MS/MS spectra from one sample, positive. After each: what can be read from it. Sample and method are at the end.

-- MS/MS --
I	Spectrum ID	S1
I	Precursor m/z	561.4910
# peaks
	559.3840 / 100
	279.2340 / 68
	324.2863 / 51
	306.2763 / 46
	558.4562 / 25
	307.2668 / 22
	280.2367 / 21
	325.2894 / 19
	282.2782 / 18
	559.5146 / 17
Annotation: Ion formula C36H65O4+; adduct and structure open. This scan alone may not settle the call. Some main peaks are unassigned, so the spectrum may be mixed. Eluted at 9.8 min.

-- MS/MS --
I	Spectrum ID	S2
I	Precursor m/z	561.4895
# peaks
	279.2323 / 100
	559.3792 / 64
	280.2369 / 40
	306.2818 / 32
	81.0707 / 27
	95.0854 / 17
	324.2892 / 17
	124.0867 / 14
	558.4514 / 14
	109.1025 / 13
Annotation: Ion formula C36H65O4+; adduct and structure open. This scan alone may not settle the call. Eluted at 9.9 min.

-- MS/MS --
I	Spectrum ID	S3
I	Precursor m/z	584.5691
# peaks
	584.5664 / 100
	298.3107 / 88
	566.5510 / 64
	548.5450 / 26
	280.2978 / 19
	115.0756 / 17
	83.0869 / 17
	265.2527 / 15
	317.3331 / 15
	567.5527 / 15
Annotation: By mass alone: 115.0756 C6H11O2+. Eluted at 9.9 min.

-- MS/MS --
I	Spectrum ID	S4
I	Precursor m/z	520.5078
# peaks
	264.2688 / 100 = C18H34N+
	520.5058 / 42 = C34H66NO2+ precursor
	282.2838 / 16
	265.2715 / 16
	252.2714 / 9
	502.4973 / 7 = C34H64NO+ (H2O lost)
	517.3292 / 6
	518.3231 / 4
	253.2693 / 3
	283.2793 / 3
Annotation: Ion formula C34H66NO2+; adduct and structure open. Class: Sphingolipids. This scan alone may not settle the call. Eluted at 9.9 min.

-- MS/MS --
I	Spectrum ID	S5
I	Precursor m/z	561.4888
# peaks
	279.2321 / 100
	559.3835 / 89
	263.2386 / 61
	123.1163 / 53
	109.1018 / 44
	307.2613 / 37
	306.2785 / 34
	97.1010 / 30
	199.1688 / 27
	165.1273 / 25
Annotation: Ion formula C36H65O4+; adduct and structure open. Eluted at 9.9 min.

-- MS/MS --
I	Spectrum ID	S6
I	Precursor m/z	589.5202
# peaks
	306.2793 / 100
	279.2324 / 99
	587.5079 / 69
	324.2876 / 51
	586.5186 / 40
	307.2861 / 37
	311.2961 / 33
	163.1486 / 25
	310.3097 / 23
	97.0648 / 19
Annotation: Tentative composition C38H69O4+. Eluted at 9.9 min.

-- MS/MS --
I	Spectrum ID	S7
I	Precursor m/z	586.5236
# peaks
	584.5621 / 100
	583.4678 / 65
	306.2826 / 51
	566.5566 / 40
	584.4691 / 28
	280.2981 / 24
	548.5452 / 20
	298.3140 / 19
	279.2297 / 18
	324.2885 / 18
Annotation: Unknown. Eluted at 10.0 min.

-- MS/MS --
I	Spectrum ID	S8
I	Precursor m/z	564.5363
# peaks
	264.2686 / 100 = C18H34N+
	546.5235 / 91 = C36H68NO2+ (H2O lost)
	279.2328 / 82 = C18H31O2+
	561.3258 / 41
	547.5253 / 29
	562.3322 / 27
	561.5041 / 21
	282.2765 / 20
	265.2735 / 20
	95.0854 / 19 = C7H11+
Annotation: Likely formula C36H69NO3 ([M+H]+, ion C36H70NO3+). Class: Sphingolipids. Eluted at 10.0 min.

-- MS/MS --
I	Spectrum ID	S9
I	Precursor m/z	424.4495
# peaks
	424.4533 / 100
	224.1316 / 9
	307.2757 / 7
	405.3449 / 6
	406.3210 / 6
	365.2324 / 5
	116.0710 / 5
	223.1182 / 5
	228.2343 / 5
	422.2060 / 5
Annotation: Tentative composition C28H58NO+. This scan alone may not settle the call. Eluted at 10.0 min.

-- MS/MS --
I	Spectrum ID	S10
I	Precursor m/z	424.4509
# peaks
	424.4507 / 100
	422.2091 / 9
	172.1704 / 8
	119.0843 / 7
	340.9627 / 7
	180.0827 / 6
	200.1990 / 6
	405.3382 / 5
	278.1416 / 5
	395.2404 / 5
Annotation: Tentative composition C28H58NO+. This scan alone may not settle the call. Eluted at 10.0 min.

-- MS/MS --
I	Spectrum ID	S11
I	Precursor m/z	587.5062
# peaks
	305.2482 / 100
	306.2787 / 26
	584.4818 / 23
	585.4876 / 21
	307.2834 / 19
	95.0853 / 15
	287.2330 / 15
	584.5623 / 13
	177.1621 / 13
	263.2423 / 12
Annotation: Tentative composition C38H67O4+. This scan alone may not settle the call. Eluted at 10.0 min.

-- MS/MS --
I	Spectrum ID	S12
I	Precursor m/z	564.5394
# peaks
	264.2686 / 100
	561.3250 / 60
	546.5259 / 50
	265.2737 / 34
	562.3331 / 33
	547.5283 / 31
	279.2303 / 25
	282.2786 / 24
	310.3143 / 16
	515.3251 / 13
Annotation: Likely formula C36H69NO3 ([M+H]+, ion C36H70NO3+). Eluted at 10.0 min.

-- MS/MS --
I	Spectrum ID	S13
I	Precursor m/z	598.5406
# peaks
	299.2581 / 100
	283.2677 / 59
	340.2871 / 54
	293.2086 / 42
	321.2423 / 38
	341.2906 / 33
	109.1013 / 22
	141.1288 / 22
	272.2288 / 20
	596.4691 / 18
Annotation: Likely formula C36H68O5 ([M+NH4]+, ion C36H72NO5+). Eluted at 10.0 min.

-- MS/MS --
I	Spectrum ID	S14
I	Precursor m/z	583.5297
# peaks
	283.2646 / 100 = C18H35O2+
	311.2954 / 50 = C20H39O2+
	299.2570 / 42
	255.2323 / 37 = C16H31O2+
	271.2285 / 25 = C16H31O3+
	301.2141 / 24
	219.2116 / 20 = C16H27+
	305.2489 / 16 = C20H33O2+
	284.2627 / 15
	135.1172 / 14 = C10H15+
Annotation: Likely formula C36H70O5 ([M+H]+, ion C36H71O5+). Eluted at 10.0 min.
Structure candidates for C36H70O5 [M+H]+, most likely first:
  12-(12-hydroxyoctadecanoyloxy)octadecanoic acid, CCCCCCC(O)CCCCCCCCCCC(=O)OC(CCCCCC)CCCCCCCCCCC(=O)O 39%
  2-(2-hexadecanoyloxyethoxy)ethyl hexadecanoate, CCCCCCCCCCCCCCCC(=O)OCCOCCOC(=O)CCCCCCCCCCCCCCC 15%
  12-(7-hydroxyoctadecanoyloxy)octadecanoic acid, CCCCCCCCCCCC(O)CCCCCC(=O)OC(CCCCCC)CCCCCCCCCCC(=O)O 9%
  something else 37%

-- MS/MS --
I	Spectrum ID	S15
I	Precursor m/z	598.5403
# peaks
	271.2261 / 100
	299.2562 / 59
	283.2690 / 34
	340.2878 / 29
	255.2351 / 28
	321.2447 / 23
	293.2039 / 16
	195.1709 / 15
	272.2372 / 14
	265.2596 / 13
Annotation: Tentative composition C36H72NO5+. Eluted at 10.1 min.

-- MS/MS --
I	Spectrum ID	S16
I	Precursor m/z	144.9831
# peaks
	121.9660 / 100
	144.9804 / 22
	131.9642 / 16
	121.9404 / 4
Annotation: Tentative composition C5H2N2NaS+. This scan alone may not settle the call. Some main peaks are unassigned, so the spectrum may be mixed. Eluted at 10.1 min.

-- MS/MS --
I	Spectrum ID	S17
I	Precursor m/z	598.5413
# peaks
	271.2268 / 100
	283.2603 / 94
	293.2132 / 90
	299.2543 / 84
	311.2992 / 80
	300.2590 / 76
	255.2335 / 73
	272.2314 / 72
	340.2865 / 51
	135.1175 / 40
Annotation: Tentative composition C36H72NO5+. Some main peaks are unassigned, so the spectrum may be mixed. Eluted at 10.1 min.

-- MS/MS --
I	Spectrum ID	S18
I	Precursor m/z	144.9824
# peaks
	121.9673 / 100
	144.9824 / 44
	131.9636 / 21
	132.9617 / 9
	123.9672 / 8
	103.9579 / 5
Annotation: Likely inorganic or metal-containing ion. Eluted at 10.1 min.

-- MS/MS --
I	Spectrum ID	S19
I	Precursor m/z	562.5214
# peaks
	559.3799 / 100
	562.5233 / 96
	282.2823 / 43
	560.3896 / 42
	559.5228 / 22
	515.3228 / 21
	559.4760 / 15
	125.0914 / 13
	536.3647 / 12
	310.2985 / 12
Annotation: Tentative composition C36H68NO3+. This scan alone may not settle the call. Eluted at 10.2 min.

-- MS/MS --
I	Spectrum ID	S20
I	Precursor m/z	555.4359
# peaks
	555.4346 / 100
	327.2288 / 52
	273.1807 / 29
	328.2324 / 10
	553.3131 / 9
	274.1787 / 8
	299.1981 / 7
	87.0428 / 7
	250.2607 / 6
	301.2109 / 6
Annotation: No annotation. Eluted at 10.2 min.

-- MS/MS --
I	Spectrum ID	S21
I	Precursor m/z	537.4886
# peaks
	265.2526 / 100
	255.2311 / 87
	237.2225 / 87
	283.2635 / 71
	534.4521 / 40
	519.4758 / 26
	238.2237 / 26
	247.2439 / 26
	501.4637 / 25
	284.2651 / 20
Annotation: Ion formula C34H65O4+; adduct and structure open. This scan alone may not settle the call. Eluted at 10.2 min.

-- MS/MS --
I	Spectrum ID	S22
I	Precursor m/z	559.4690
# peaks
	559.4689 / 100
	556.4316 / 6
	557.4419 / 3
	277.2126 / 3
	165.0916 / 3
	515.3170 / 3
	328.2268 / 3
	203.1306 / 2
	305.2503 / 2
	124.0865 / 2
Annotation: Tentative composition C34H64NaO4+. Another ion of the same compound would help confirm this. Eluted at 10.2 min.

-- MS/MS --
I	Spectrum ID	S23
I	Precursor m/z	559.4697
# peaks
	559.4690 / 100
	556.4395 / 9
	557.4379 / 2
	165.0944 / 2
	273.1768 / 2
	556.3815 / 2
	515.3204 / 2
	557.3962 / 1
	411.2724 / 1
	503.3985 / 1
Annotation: Tentative composition C34H64NaO4+. Another ion of the same compound would help confirm this. Eluted at 10.2 min.

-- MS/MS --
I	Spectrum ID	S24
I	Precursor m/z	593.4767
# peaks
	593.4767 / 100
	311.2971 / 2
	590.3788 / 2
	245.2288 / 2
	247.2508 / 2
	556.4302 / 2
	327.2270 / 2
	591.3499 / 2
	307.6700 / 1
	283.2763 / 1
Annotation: Tentative composition C36H65O6+. This scan alone may not settle the call. Eluted at 10.3 min.

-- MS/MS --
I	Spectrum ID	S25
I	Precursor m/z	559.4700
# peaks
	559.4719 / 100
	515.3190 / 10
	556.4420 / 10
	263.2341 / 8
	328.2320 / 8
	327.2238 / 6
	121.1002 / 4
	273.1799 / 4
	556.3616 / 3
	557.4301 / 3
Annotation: Tentative composition C34H64NaO4+. Another ion of the same compound would help confirm this. Eluted at 10.3 min.

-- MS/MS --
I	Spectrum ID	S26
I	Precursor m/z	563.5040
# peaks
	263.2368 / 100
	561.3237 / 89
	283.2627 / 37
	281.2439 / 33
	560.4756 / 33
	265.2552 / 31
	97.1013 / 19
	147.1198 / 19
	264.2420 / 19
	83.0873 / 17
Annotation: Ion formula C36H67O4+; adduct and structure open. This scan alone may not settle the call. Eluted at 10.3 min.

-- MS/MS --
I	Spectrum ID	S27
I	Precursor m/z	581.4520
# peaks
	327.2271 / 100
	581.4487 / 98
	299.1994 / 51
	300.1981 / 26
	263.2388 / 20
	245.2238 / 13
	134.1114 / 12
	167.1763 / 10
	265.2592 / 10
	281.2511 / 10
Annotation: Not annotated. Eluted at 10.3 min.

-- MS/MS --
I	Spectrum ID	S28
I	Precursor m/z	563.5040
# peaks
	263.2379 / 100 = C18H31O+
	561.3297 / 38
	245.2274 / 36 = C18H29+
	281.2490 / 36 = C18H33O2+
	111.1175 / 27 = C8H15+
	283.2651 / 27 = C18H35O2+
	560.4718 / 26
	97.1027 / 20
	265.2501 / 18
	125.1318 / 17
Annotation: Ion formula C36H67O4+; adduct and structure open. This scan alone may not settle the call. Eluted at 10.3 min.

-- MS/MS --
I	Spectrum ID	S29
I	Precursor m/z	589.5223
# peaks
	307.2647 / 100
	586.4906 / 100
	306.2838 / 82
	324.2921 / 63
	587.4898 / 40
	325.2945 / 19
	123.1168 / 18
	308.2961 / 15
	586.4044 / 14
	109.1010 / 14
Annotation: By mass alone: 123.1168 C9H15+, 109.1010 C8H13+. Eluted at 10.4 min.

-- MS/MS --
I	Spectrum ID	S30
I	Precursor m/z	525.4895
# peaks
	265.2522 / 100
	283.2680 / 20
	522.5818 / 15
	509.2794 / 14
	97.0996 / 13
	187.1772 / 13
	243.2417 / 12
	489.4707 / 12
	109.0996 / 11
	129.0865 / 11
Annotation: Tentative composition C33H65O4+. Eluted at 10.4 min.

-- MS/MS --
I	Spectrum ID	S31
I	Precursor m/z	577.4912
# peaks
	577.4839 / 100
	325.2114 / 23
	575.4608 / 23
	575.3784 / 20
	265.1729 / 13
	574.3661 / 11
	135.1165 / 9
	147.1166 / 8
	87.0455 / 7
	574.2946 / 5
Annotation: By mass alone: 147.1166 C11H15+, 135.1165 C10H15+. Eluted at 10.5 min.

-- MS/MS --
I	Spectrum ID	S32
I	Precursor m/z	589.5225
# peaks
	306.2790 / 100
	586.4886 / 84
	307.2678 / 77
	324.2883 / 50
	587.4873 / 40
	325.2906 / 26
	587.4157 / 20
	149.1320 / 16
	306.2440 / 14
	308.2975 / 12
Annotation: No confident match or formula. Eluted at 10.5 min.

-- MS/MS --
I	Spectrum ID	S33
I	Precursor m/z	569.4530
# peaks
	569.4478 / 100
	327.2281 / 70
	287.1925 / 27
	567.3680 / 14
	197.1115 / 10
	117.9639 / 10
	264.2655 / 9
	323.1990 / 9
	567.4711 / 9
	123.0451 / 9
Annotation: No confident match or formula. Eluted at 10.5 min.

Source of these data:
Organism: Homo sapiens
MS platform: maXis impact HD
Material: stool (fecal swab)
Method: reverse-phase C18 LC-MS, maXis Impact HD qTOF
Extract: 90% ethanol-water
Dataset: American Gut Phase 1 - Metabolomics
